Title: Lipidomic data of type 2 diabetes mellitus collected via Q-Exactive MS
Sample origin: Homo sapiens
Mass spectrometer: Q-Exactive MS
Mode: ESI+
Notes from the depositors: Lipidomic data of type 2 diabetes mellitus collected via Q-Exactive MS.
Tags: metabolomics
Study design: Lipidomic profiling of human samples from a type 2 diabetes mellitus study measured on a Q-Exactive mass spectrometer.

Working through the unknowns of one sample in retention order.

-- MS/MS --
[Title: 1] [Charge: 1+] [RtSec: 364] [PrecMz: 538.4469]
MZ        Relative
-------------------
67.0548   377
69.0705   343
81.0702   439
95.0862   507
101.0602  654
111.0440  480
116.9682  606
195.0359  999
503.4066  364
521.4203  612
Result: By mass alone: 111.0440 C6H7O2+, 101.0602 C5H9O2+, 95.0862 C7H11+, 81.0702 C6H9+, 69.0705 C5H9+, 67.0548 C5H7+.

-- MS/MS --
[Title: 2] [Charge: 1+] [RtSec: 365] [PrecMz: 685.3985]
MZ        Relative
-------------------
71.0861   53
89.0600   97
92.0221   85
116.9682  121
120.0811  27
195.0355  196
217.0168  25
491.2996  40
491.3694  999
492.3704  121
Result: By mass alone: 89.0600 C4H9O2+, 71.0861 C5H11+.

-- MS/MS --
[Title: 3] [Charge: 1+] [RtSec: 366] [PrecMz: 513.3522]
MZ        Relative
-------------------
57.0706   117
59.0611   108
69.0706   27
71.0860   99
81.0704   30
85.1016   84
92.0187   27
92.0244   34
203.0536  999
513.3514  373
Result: By mass alone: 85.1016 C6H13+, 71.0860 C5H11+.

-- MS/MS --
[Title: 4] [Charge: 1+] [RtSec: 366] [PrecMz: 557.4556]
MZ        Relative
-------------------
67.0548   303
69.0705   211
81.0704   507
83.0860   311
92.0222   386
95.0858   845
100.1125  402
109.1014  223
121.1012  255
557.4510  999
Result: By mass alone: 121.1012 C9H13+, 109.1014 C8H13+, 100.1125 C6H14N+, 95.0858 C7H11+, 83.0860 C6H11+, 81.0704 C6H9+, 69.0705 C5H9+, 67.0548 C5H7+.

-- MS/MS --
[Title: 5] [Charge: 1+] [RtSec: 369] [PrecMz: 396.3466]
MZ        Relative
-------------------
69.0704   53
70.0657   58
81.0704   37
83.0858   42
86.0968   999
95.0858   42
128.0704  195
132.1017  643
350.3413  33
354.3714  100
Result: Ion C24H46NO3+, likely [M+H]+ of C24H45NO3; structure open. Likely class: Carboxylic acids and derivatives. Confidence 0.95.
Annotated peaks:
  132.1017 = C6H14NO2+
  128.0704 = C6H10NO2+
  95.0858 = C7H11+
  86.0968 = C5H12N+
  83.0858 = C6H11+
  70.0657 = C4H8N+
  69.0704 = C5H9+

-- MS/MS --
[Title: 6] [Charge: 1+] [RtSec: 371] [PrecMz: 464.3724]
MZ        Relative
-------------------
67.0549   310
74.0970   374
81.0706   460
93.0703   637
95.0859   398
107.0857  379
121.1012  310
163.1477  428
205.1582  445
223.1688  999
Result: Ion formula probably C28H50NO4+. Confidence 0.50.
Annotated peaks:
  223.1688 = C14H23O2+
  205.1582 = C14H21O+
  163.1477 = C12H19+
  121.1012 = C9H13+
  107.0857 = C8H11+
  95.0859 = C7H11+
  93.0703 = C7H9+
  81.0706 = C6H9+
  74.0970 = C4H12N+
  67.0549 = C5H7+

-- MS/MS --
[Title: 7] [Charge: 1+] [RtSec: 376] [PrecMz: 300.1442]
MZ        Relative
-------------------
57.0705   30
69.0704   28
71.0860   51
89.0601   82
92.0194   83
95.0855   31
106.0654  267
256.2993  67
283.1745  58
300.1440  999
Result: By mass alone: 106.0654 C7H8N+, 95.0855 C7H11+, 89.0601 C4H9O2+, 71.0860 C5H11+, 69.0704 C5H9+, 57.0705 C4H9+. Commonly read as 89.0601 (polyethylene glycol unit), though other structures fit.

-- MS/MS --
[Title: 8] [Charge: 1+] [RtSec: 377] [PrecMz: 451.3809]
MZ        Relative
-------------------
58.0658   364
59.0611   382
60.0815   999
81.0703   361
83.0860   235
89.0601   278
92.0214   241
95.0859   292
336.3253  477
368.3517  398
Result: By mass alone: 95.0859 C7H11+, 89.0601 C4H9O2+, 83.0860 C6H11+, 81.0703 C6H9+. Commonly read as 89.0601 (polyethylene glycol unit), though other structures fit.

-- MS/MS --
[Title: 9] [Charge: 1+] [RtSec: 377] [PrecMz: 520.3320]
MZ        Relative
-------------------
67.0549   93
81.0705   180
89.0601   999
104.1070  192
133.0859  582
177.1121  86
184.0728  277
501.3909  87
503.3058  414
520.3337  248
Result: Tentatively undecaethylene glycol, OCCOCCOCCOCCOCCOCCOCCOCCOCCOCCOCCO or a related isomer (C22H46O12, [M+NH4]+). Confidence 0.70.
Annotated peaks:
  520.3337 = C22H50NO12+ (precursor)
  503.3058 = C22H47O12+ loss of NH3
  184.0728 = C9H12O4+•
  177.1121 = C8H17O4+
  133.0859 = C6H13O3+
  89.0601 = C4H9O2+
  81.0705 = C6H9+
  67.0549 = C5H7+
Structure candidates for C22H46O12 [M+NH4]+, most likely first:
  undecaethylene glycol, OCCOCCOCCOCCOCCOCCOCCOCCOCCOCCOCCO (0.36)
  none of these (0.64)

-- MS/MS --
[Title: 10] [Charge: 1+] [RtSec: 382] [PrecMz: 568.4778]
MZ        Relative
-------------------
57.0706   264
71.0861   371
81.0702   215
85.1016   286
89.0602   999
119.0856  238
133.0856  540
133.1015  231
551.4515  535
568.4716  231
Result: Tentatively CCCCCCCCCCCCCCCCOCCOCCOCCOCCOCCOCCOCCO or a related isomer (C30H62O8, [M+NH4]+). Confidence 0.54.
Annotated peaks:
  551.4515 = C30H63O8+ loss of NH3
  133.1015 = C10H13+
  119.0856 = C9H11+
  85.1016 = C6H13+
  81.0702 = C6H9+
  71.0861 = C5H11+
  57.0706 = C4H9+
Structure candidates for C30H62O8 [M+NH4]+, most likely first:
  CCCCCCCCCCCCCCCCOCCOCCOCCOCCOCCOCCOCCO (0.54)
  none of these (0.46)

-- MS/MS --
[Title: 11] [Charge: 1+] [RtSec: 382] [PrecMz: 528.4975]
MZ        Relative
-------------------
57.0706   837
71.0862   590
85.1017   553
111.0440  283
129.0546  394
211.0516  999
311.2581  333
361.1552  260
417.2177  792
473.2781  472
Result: Ion C32H66NO4+, likely [M+NH4]+ of C32H62O4; structure open. Much of the strong signal is not assigned to this ion.

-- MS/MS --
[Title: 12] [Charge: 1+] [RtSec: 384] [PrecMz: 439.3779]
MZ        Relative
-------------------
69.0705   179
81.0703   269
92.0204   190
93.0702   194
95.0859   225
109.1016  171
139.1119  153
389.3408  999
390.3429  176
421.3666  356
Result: Ion C27H51O4+, likely [M+H]+ of C27H50O4; structure open.

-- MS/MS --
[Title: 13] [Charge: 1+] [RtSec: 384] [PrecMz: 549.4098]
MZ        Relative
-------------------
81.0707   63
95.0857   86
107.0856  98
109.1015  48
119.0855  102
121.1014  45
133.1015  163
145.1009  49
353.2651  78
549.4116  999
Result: Ion formula probably C40H53O+. Confidence 0.66.
Annotated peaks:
  549.4116 = C40H53O+ (precursor)
  145.1009 = C11H13+
  133.1015 = C10H13+
  121.1014 = C9H13+
  119.0855 = C9H11+
  109.1015 = C8H13+
  107.0856 = C8H11+
  95.0857 = C7H11+
  81.0707 = C6H9+

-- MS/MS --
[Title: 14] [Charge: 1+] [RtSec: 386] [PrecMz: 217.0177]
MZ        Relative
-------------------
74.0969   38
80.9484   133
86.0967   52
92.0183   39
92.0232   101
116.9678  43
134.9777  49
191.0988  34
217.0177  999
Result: Likely inorganic or metal-containing ion. This scan alone may not settle the call. Confidence 0.78.

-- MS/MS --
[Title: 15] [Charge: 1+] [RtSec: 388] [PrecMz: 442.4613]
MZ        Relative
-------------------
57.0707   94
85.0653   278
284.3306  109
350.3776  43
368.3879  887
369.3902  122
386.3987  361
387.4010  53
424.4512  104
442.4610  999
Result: Ion C28H60NO2+, likely [M+H]+ of C28H59NO2; structure open.

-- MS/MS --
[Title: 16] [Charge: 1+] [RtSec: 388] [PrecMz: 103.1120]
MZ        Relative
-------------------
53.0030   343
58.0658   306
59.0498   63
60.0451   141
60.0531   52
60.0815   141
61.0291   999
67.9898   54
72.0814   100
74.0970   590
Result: By mass alone: 74.0970 C4H12N+, 72.0814 C4H10N+, 59.0498 C3H7O+.

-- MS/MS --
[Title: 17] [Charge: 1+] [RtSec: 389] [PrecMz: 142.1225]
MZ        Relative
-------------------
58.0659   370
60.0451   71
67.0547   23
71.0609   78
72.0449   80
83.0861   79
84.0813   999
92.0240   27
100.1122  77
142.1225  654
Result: Ion C8H16NO+, likely [M+H]+ of C8H15NO; structure open. Confidence 0.71.
Annotated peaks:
  142.1225 = C8H16NO+ (precursor)
  100.1122 = C6H14N+ loss of C2H2O
  84.0813 = C5H10N+ loss of C3H6O
  83.0861 = C6H11+ loss of C2H5NO
  72.0449 = C3H6NO+ loss of C5H10
  60.0451 = C2H6NO+ loss of C6H10
  58.0659 = C3H8N+ loss of C5H8O

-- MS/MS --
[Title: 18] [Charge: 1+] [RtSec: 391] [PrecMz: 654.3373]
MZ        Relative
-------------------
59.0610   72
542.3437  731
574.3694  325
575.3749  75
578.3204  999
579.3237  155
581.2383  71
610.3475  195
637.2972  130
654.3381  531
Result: By mass alone: 59.0610 C2H7N2+.

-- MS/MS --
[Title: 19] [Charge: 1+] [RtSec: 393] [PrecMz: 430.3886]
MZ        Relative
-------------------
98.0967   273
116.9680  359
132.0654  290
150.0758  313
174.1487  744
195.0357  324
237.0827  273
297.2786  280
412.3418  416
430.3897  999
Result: Ion C25H52NO4+, likely [M+H]+ of C25H51NO4; structure open. Confidence 0.78.
Annotated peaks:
  430.3897 = C25H52NO4+ (precursor)
  297.2786 = C19H37O2+
  174.1487 = C9H20NO2+
  150.0758 = C5H12NO4+
  132.0654 = C5H10NO3+
  98.0967 = C6H12N+
Structure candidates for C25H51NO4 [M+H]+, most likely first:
  CCCCCCCCCCCCCCCC(=O)OC(C)CN(CC(C)O)CC(C)O (in silico) (0.17)
  none of these (0.83)

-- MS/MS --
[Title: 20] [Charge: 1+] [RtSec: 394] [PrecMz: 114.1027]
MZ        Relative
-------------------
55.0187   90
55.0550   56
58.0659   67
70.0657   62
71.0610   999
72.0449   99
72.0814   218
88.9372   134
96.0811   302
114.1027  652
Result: Ion C5H12N3+, likely [M+H]+ of C5H11N3; structure open. Confidence 0.73.
Annotated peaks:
  114.1027 = C5H12N3+ (precursor)
  72.0814 = C4H10N+ loss of CH2N2
  71.0610 = C3H7N2+ loss of C2H5N
  70.0657 = C4H8N+ loss of CH4N2
  58.0659 = C3H8N+ loss of C2H4N2
  55.0550 = C4H7+ loss of CH5N3

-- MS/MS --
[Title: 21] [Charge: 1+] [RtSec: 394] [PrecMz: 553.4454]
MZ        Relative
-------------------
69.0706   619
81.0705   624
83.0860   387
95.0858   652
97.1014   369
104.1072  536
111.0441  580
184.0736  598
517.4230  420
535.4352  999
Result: By mass alone: 111.0441 C6H7O2+, 104.1072 C5H14NO+, 97.1014 C7H13+, 95.0858 C7H11+, 83.0860 C6H11+, 81.0705 C6H9+. Commonly read as 104.1072 (choline), though other structures fit.

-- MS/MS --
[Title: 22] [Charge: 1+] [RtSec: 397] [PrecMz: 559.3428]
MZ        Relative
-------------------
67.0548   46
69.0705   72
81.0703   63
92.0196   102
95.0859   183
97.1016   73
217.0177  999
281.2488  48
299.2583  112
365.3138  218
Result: By mass alone: 97.1016 C7H13+, 95.0859 C7H11+, 81.0703 C6H9+.

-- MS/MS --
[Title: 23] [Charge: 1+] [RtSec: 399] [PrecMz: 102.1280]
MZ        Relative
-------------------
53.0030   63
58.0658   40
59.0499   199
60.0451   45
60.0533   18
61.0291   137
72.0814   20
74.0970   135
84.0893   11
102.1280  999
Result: Ion formula probably C6H16N+.

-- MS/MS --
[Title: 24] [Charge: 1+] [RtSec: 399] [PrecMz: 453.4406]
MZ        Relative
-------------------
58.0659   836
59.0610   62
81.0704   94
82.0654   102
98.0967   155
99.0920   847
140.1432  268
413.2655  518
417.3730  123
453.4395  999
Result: By mass alone: 140.1432 C9H18N+, 99.0920 C5H11N2+, 98.0967 C6H12N+, 82.0654 C5H8N+, 81.0704 C6H9+.

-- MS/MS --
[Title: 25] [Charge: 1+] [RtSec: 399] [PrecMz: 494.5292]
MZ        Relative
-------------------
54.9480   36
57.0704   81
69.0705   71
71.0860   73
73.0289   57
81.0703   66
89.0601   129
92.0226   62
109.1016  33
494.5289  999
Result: By mass alone: 109.1016 C8H13+, 89.0601 C4H9O2+, 81.0703 C6H9+, 73.0289 C3H5O2+, 71.0860 C5H11+, 57.0704 C4H9+. Commonly read as 89.0601 (polyethylene glycol unit), though other structures fit.

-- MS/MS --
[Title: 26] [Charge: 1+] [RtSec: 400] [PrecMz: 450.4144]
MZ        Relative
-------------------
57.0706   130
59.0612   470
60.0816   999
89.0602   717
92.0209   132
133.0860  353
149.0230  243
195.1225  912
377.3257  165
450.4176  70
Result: Ion formula probably C25H56NO5+. The call may need more than this one scan. Confidence 0.52.
Annotated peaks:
  450.4176 = C25H56NO5+ (precursor)
  377.3257 = C21H45O5+ loss of C4H11N
  195.1225 = C8H19O5+
  57.0706 = C4H9+

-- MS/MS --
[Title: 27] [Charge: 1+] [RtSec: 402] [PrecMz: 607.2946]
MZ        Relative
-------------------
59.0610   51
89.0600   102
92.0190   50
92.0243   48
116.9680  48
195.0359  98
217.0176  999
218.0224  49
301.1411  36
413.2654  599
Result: By mass alone: 89.0600 C4H9O2+, 59.0610 C2H7N2+.

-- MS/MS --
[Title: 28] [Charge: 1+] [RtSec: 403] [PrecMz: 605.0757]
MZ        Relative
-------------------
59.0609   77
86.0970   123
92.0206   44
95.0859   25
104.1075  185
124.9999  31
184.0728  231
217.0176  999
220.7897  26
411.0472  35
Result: By mass alone: 104.1075 C5H14NO+, 86.0970 C5H12N+, 59.0609 C2H7N2+. Commonly read as 104.1075 (choline), though other structures fit.

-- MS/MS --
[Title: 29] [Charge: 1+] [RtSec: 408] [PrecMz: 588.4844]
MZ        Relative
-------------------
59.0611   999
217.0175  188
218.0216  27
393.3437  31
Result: Ion formula probably C34H62N5O3+. Another ion of the same compound would help confirm this. Confidence 0.80.
Annotated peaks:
  59.0611 = C2H7N2+

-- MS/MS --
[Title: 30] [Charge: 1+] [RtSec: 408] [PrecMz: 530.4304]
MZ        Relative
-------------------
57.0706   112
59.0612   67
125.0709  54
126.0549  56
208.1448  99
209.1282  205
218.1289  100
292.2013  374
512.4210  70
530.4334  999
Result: Ion formula probably C32H56N3O3+. Another ion of the same compound would help confirm this. Confidence 0.79.
Annotated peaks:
  530.4334 = C32H56N3O3+ (precursor)
  512.4210 = C32H54N3O2+ loss of H2O
  218.1289 = C12H16N3O+
  209.1282 = C11H17N2O2+
  208.1448 = C11H18N3O+
  126.0549 = C6H8NO2+
  125.0709 = C6H9N2O+
  59.0612 = C2H7N2+
  57.0706 = C4H9+

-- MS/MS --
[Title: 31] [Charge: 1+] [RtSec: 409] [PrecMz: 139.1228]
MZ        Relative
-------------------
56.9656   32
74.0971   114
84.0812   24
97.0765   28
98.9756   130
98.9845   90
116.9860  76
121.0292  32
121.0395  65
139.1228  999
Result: Ion formula probably C8H15N2+. The call may need more than this one scan.

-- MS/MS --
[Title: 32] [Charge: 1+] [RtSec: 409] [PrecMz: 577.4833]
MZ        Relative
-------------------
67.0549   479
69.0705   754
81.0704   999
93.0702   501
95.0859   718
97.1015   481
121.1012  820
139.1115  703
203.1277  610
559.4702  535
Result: A weak lead: FA 36:3;O4, C36H66O6, [M+H-H2O]+. Confidence 0.66.
Annotated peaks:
  203.1277 = C10H19O4+
  139.1115 = C9H15O+
  121.1012 = C9H13+
  97.1015 = C7H13+
  95.0859 = C7H11+
  93.0702 = C7H9+
  81.0704 = C6H9+
  69.0705 = C5H9+
  67.0549 = C5H7+

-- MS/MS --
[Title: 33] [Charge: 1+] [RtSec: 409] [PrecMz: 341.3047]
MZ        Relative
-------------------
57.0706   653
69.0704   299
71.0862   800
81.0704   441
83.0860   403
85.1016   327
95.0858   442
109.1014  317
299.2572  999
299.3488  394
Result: By mass alone: 109.1014 C8H13+, 95.0858 C7H11+, 85.1016 C6H13+, 83.0860 C6H11+, 81.0704 C6H9+, 71.0862 C5H11+, 69.0704 C5H9+.

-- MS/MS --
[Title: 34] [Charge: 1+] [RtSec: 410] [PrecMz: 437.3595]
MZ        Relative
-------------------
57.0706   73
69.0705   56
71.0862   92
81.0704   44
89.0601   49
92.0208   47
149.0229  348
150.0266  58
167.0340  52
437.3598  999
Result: By mass alone: 89.0601 C4H9O2+, 81.0704 C6H9+, 71.0862 C5H11+, 69.0705 C5H9+.
